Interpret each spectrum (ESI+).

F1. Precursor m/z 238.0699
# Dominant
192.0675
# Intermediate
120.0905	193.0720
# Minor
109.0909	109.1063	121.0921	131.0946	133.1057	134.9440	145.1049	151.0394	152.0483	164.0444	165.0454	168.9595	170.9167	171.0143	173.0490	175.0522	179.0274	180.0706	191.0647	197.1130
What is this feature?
Ion formula probably C11H12NO5+. This scan alone may not settle the call. Eluted at 1.9 min.

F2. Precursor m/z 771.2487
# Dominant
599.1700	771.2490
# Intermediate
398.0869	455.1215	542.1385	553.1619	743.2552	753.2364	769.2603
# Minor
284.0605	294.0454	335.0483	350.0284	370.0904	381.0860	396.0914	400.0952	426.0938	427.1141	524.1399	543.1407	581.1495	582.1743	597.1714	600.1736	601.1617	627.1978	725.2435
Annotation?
Mass differences fit CO to 743.2552. Eluted at 2.2 min.

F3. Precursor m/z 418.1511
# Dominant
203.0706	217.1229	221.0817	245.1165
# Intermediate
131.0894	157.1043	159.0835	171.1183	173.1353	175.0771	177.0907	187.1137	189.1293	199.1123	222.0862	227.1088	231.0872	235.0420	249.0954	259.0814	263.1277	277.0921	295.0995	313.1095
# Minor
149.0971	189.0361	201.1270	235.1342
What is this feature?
Small ions: 171.1183 C13H15+. Eluted at 2.4 min.

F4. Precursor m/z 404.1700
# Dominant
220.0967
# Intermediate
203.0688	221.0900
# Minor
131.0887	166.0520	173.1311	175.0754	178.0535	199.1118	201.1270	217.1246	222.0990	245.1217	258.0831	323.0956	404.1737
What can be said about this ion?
Main product ions: 220.0967 C12H14NO3+, 201.1270 C14H17O+, 175.0754 C11H11O2+, 166.0520 C8H8NO3+. Ion formula probably C21H26NO7+. Eluted at 2.5 min.
Possible structures for C21H25NO7 [M+H]+ (probability): COc1c2c(cc3c1C(C1=C(O)OC4(CCCCC4)OC1=O)N(C)CC3)OCO2: 29%; something else: 71%

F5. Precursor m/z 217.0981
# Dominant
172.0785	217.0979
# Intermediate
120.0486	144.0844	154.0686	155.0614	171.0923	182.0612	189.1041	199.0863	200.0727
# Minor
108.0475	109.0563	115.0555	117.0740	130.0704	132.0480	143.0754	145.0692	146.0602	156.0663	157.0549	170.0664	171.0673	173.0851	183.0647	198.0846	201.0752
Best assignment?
Mass differences fit NH3 to 200.0727, CO to 189.1041, CH3NO to 172.0785. Main product ions: 200.0727 C12H10NO2+, 199.0863 C12H11N2O+, 182.0612 C12H8NO+, 171.0923 C11H11N2+. Ion C12H13N2O2+, likely [M+H]+ of C12H12N2O2; structure open. Eluted at 2.6 min.

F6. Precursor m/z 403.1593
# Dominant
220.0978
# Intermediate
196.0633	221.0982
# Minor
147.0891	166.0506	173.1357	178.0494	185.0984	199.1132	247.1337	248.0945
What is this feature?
Candidate ion formulas, none certain: C19H23N4O6+ (score 0.10, explains 89%). Eluted at 2.6 min.

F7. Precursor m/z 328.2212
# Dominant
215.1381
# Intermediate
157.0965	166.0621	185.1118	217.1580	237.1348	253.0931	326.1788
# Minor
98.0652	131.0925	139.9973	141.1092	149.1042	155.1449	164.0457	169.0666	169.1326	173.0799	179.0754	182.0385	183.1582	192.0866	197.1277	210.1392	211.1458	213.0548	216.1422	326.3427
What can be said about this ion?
Ion formula probably C16H30N3O4+. This scan alone may not settle the call. Eluted at 2.7 min.

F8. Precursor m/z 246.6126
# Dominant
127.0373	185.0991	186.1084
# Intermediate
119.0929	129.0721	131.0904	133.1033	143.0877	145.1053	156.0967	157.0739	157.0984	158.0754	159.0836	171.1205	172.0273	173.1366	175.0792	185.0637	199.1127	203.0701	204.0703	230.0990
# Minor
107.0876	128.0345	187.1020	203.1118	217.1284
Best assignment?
No confident match or formula. Eluted at 2.7 min.

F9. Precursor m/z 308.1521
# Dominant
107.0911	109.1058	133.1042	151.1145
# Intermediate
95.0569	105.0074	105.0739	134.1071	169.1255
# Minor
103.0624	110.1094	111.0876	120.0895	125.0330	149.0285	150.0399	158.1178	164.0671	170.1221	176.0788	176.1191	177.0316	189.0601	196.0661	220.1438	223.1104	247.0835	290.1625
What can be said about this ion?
Mass differences fit C8H13NO5 to 105.0739. Main product ions: 133.1042 C7H17S+, 105.0739 C5H13S+. Ion C13H26NO5S+, likely [M+H]+ of C13H25NO5S; structure open. Much of the strong signal is not assigned to this ion. Eluted at 2.7 min.

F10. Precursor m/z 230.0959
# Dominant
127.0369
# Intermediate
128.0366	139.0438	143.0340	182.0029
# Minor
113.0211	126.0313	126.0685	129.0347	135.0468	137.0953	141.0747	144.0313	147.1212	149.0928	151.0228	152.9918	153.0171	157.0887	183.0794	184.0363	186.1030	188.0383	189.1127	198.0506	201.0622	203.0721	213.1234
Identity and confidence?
Fragments: 151.0228 C8H7OS+, 141.0747 C8H13S+, 126.0313 C4H4N3O2+. Ion formula probably C9H16N3O2S+. Eluted at 2.7 min.

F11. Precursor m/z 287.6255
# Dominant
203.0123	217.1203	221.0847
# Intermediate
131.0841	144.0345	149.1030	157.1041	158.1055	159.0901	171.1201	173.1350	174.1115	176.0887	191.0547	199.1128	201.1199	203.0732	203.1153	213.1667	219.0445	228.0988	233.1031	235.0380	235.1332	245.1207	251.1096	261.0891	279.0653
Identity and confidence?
Unassigned. Eluted at 2.8 min.

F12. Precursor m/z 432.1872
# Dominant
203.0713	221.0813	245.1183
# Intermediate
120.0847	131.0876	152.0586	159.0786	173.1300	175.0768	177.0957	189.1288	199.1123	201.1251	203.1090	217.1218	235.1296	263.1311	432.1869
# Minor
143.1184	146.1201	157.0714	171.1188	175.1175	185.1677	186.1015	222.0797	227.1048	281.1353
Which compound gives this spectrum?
Small ions: 171.1188 C13H15+. Eluted at 3.0 min.

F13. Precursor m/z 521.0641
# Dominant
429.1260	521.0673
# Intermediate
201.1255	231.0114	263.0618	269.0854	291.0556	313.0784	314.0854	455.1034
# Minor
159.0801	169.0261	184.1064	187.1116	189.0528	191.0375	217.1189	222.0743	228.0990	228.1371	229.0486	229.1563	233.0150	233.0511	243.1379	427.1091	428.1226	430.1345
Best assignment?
Candidate ion formulas, none certain: C20H22N2NaO9S2+ (score 0.13, explains 89%). Eluted at 3.1 min.

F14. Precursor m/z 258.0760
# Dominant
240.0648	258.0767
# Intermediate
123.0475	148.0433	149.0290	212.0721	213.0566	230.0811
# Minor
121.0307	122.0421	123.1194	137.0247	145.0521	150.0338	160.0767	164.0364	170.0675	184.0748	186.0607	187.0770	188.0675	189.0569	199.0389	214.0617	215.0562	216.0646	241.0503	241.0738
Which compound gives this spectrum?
Mass differences fit NH3 to 241.0503, CH3NO to 213.0566, CH2O2 to 212.0721. The ion is C14H12NO4+. This scan alone may not settle the call. Eluted at 3.3 min.

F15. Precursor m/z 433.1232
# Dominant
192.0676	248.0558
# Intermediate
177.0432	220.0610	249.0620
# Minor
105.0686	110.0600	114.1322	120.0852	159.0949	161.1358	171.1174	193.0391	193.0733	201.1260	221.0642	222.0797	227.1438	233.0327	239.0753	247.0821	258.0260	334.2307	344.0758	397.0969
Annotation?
Main product ions: 248.0558 C12H10NO5+, 192.0676 C10H10NO3+. [M+H]+ of C20H20N2O9; a weak lead is Trichodermamide A, COc1ccc2cc(NC(=O)C3=NOC4C(O)C=CC(O)C4(O)C3)c(=O)oc2c1OC or something close to it. Eluted at 3.6 min.
Possible structures for C20H20N2O9 [M+H]+ (probability): Trichodermamide A, COc1ccc2cc(NC(=O)C3=NOC4C(O)C=CC(O)C4(O)C3)c(=O)oc2c1OC: 32%; Trichodermamide D, COc1ccc2cc(NC(=O)C3=NOC4C(O)C(O)C=CC4(O)C3)c(=O)oc2c1OC: 13%; COc1ccc2cc(OC(=O)C3=NOC4C(O)C=CC(O)C4(O)C3)c(=O)[nH]c2c1OC: 11%; something else: 44%

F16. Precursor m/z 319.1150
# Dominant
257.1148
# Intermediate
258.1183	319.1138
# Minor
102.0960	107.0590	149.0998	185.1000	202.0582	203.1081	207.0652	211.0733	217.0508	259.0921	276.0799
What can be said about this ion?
Fragments: 257.1148 C14H18NaO3+, 217.0508 C12H9O4+. Ion formula probably C15H20NaO6+. Eluted at 3.7 min.

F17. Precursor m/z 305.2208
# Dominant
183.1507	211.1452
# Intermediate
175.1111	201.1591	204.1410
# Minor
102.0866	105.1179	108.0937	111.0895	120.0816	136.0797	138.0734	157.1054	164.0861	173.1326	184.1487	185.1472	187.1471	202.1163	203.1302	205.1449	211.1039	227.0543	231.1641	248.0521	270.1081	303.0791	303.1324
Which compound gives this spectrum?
Candidate ion formulas, none certain: C18H29N2O2+ (score 0.32, explains 46%). Eluted at 3.7 min.

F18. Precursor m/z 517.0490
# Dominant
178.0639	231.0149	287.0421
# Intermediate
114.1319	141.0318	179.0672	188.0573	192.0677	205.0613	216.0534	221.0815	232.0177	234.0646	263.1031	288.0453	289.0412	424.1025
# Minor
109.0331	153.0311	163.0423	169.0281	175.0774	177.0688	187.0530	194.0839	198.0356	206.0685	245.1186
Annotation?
Peaks explained: 221.0815 C12H13O4+, 205.0613 C10H9N2O3+, 192.0677 C10H10NO3+, 178.0639 C7H13ClNO2+. Ion C20H22ClN2O8S2+, likely [M+H]+ of C20H21ClN2O8S2; structure open. Class: Phenols. Eluted at 3.7 min.
Possible structures for C20H21ClN2O8S2 [M+H]+ (probability): COc1ccc(C2SSC34CC5(O)C(Cl)C=CC(O)C5ON3C(=O)C2NC4=O)c(O)c1OC: 41%; COc1cc(C2SSC34CC5(O)C(Cl)C=CC(O)C5ON3C(=O)C2NC4=O)cc(O)c1OC: 7%; COc1cc(OC)c(O)c(C2SSC34CC5(O)C(Cl)C=CC(O)C5ON3C(=O)C2NC4=O)c1: 6%; something else: 46%

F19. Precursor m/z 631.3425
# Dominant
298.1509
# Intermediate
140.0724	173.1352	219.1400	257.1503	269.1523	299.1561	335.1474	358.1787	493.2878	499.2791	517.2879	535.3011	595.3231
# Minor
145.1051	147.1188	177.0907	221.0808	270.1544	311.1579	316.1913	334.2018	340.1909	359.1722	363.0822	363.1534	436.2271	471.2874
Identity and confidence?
Mass differences fit 2 H2O to 595.3231. Small ions: 147.1188 C11H15+, 140.0724 C7H10NO2+. Eluted at 3.8 min.

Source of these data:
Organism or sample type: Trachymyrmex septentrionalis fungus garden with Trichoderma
Acquired on: impact
Study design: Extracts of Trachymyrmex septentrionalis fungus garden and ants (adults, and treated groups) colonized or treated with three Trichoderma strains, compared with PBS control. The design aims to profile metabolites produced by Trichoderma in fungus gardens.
Material: fungus garden
Treatment: Trichoderma sp. JKS1884
Extract: dichloromethane-methanol 2:1
Dataset: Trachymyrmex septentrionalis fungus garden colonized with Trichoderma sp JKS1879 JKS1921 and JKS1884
Keywords: Fungus garden, Trichoderma
